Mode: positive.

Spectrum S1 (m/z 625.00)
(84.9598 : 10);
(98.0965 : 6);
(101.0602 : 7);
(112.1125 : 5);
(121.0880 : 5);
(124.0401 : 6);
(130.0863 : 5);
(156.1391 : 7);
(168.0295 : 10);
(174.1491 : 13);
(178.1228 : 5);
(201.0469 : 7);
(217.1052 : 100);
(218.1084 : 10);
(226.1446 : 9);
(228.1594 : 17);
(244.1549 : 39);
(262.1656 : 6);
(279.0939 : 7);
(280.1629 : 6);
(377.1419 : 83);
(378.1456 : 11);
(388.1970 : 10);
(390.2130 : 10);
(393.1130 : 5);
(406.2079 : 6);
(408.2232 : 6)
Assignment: Reads as inorganic or metal-containing ion. A better scan would help confirm this. RT 2.4 min.

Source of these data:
Source given for the study: cover crops
Preparation in this study: Root exudates from hydroponic cultures; Acquity UPLC (T3 column) with Xevo G2-XS Q-TOF, positive mode, DIA acquisition.
Sample: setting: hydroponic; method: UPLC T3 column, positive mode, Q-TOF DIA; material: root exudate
Project: CoverCrop RootExudates LCMS/MS DIA
Repository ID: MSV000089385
